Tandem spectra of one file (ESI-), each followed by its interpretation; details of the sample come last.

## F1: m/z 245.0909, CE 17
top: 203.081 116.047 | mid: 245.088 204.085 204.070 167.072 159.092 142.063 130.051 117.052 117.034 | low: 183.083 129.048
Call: Ion formula C13H13N2O3-; adduct and structure open. A better scan would help confirm this. It comes off at 1.7 min.
Peak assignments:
- 117.034 C8H5O-
- 159.092 C10H11N2-
- 203.081 C11H11N2O2-

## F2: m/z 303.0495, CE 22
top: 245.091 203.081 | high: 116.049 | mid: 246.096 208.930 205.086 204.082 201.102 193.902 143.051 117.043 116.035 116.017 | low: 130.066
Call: By mass alone: 116.049 C8H6N-, 116.035 C4H6NO3-. No formula scored well. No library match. It comes off at 1.7 min.

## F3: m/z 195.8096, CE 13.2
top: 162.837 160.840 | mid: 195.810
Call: Likely inorganic or metal-containing ion. It comes off at 1.7 min.

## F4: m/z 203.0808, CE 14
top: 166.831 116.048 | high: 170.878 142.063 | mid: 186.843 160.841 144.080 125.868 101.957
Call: Best ion formula, uncertain: C11H11N2O2-. A better scan would help confirm this. Some main peaks are unassigned, so the spectrum may be mixed. It comes off at 1.7 min.

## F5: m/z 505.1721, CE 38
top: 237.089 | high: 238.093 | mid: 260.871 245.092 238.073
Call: Ranked ion formulas (unconfirmed): C23H29N4O7S- 0.09. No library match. It comes off at 1.7 min.

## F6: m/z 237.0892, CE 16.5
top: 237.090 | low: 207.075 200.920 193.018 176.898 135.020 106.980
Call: [M-H]- of C8H18N2O4S; best candidate, uncertain: 4-(2-Hydroxyethyl)-1-piperazineethanesulfonic acid, O=S(=O)(O)CCN1CCN(CCO)CC1. It comes off at 1.8 min.

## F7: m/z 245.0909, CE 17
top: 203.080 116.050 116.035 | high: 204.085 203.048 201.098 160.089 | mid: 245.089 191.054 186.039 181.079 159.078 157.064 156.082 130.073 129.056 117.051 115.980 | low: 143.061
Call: Ion formula C13H13N2O3-; adduct and structure open. A better scan would help confirm this. It comes off at 1.8 min.
Peak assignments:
- 116.035 C4H6NO3-
- 116.050 C8H6N-
- 143.061 C9H7N2-
- 157.064 C11H9O-
- 160.089 C11H12O-•
- 203.080 C11H11N2O2-
- 245.089 C13H13N2O3- (precursor)

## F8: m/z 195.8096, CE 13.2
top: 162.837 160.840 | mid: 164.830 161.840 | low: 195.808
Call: Likely inorganic or metal-containing ion. It comes off at 1.8 min.

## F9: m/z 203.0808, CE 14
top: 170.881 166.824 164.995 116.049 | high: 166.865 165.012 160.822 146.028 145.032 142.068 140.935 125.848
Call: Ion C11H11N2O2-, likely [M-H]- of C11H12N2O2; structure open. Some main peaks are unassigned, so the spectrum may be mixed. It comes off at 1.8 min.

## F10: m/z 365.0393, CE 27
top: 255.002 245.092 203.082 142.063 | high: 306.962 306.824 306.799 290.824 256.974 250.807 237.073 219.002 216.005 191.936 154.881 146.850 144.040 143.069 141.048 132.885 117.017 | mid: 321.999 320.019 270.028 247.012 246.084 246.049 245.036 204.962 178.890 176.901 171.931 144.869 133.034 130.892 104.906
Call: Precursor loses CH3NO to 320.019. Ranked ion formulas (unconfirmed): C10H15N4O7P2- 0.27. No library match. It comes off at 1.8 min.

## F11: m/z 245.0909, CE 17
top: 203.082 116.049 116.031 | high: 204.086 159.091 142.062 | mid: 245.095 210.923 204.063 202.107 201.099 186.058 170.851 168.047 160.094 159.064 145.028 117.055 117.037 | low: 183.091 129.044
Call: Ion formula C13H13N2O3-; adduct and structure open. A better scan would help confirm this. It comes off at 1.9 min.

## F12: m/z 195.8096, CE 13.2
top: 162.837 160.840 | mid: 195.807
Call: Likely inorganic or metal-containing ion. It comes off at 1.9 min.

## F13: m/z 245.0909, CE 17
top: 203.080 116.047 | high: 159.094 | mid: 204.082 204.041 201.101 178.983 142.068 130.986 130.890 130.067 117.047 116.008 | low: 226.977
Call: Ion formula C13H13N2O3-; adduct and structure open. A better scan would help confirm this. It comes off at 2.1 min.
Peak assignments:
- 201.101 C12H13N2O-
- 203.080 C11H11N2O2-

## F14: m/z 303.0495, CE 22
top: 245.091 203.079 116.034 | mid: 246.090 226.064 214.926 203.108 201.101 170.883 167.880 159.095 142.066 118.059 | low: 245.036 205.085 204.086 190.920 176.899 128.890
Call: By mass alone: 116.034 C4H6NO3-. No formula scored well. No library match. It comes off at 2.1 min.

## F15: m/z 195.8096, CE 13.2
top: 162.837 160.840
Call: Likely inorganic or metal-containing ion. It comes off at 2.3 min.

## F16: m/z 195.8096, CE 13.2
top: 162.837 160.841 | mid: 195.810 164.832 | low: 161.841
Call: Likely inorganic or metal-containing ion. It comes off at 2.5 min.

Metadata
Species: Homo sapiens
MS platform: Agilent 6550 QTOF
Run details: method: RPLC negative mode; material: follicular fluid; fertility status: Control; sample source: Follicular fluid
Dataset: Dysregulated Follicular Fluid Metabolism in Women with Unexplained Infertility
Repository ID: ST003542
